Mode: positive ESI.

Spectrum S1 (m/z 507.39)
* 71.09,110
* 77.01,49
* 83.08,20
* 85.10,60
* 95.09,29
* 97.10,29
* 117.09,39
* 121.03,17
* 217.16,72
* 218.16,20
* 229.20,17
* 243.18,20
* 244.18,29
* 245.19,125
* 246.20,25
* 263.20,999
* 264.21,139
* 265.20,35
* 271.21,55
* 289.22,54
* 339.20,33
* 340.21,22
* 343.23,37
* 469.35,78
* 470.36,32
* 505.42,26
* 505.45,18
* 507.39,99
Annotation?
C28H59O3S2+; most likely C28H58O3S2 as [M+H]+. No structure assigned. This ion alone may not settle the call. Confidence 0.76. tR 1770 s.

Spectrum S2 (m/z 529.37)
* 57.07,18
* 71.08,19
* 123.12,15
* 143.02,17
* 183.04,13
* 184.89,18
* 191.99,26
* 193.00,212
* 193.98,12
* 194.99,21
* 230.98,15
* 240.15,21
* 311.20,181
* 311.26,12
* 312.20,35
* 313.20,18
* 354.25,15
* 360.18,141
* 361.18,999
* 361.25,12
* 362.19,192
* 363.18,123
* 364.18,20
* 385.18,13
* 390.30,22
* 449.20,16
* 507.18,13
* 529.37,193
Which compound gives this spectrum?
C28H58NaO3S2+; most likely C28H58O3S2 as [M+Na]+. No structure assigned. Confidence 0.81. tR 1768 s.
Structure candidates for C28H58O3S2 [M+Na]+, most likely first: CCCCCCCCCCCCS(=O)CCOCCS(=O)CCCCCCCCCCCC (in silico) (0.21) | other (0.79)

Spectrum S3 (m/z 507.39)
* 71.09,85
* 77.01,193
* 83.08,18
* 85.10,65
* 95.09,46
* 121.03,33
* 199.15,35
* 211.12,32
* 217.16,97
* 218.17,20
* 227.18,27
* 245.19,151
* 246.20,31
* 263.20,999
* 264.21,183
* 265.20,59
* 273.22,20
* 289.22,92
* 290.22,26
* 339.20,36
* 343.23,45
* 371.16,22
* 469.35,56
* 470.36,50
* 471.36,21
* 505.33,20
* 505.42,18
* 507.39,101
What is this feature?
C28H59O3S2+; most likely C28H58O3S2 as [M+H]+. No structure assigned. This ion alone may not settle the call. Confidence 0.76. tR 1771 s.

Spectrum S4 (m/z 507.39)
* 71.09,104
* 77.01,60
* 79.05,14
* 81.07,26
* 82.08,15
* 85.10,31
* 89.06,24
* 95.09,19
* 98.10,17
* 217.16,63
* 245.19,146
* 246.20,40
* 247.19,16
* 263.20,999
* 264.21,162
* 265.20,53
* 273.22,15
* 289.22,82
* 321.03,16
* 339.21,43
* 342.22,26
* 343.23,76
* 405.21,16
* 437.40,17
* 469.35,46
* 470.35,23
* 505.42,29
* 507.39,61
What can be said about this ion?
C28H59O3S2+; most likely C28H58O3S2 as [M+H]+. No structure assigned. This ion alone may not settle the call. Confidence 0.76. tR 1768 s.

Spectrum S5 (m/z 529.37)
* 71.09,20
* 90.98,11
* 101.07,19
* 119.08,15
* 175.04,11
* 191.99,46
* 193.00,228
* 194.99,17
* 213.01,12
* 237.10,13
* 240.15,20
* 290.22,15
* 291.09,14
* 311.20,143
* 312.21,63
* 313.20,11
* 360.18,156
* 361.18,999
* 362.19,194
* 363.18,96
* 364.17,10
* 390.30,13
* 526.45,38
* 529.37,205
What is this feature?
C28H58NaO3S2+; most likely C28H58O3S2 as [M+Na]+. No structure assigned. Confidence 0.81. tR 1769 s.
Structure candidates for C28H58O3S2 [M+Na]+, most likely first: CCCCCCCCCCCCS(=O)CCOCCS(=O)CCCCCCCCCCCC (in silico) (0.21) | other (0.79)

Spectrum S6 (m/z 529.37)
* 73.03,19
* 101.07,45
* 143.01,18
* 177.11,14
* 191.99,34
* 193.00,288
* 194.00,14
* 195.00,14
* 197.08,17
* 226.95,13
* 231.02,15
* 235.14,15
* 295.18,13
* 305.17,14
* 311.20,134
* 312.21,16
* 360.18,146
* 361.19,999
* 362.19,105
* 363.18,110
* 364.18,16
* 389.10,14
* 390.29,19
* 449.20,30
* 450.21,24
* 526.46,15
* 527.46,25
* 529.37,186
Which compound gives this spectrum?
C28H58NaO3S2+; most likely C28H58O3S2 as [M+Na]+. No structure assigned. Confidence 0.79. tR 1767 s.
Structure candidates for C28H58O3S2 [M+Na]+, most likely first: CCCCCCCCCCCCS(=O)CCOCCS(=O)CCCCCCCCCCCC (in silico) (0.21) | other (0.79)

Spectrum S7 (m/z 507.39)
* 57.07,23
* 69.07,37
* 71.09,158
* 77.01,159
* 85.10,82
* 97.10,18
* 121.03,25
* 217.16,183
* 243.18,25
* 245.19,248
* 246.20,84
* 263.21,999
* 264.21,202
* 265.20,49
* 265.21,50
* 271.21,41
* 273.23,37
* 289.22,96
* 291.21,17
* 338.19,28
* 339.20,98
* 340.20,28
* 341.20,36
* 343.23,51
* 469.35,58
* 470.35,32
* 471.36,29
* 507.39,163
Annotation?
C28H59O3S2+; most likely C28H58O3S2 as [M+H]+. No structure assigned. This ion alone may not settle the call. Confidence 0.75. tR 1773 s.

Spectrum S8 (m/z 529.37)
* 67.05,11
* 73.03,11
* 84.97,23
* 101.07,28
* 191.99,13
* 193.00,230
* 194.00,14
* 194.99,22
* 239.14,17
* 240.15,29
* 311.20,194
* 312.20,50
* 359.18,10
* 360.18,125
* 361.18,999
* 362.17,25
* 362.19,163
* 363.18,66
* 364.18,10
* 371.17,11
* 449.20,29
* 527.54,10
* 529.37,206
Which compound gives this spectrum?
C28H58NaO3S2+; most likely C28H58O3S2 as [M+Na]+. No structure assigned. Confidence 0.81. tR 1771 s.
Structure candidates for C28H58O3S2 [M+Na]+, most likely first: CCCCCCCCCCCCS(=O)CCOCCS(=O)CCCCCCCCCCCC (in silico) (0.21) | other (0.79)

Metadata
Instrument: maXis
Study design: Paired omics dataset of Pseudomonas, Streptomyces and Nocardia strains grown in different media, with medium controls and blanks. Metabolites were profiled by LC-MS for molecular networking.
This injection: run type: blank
Study: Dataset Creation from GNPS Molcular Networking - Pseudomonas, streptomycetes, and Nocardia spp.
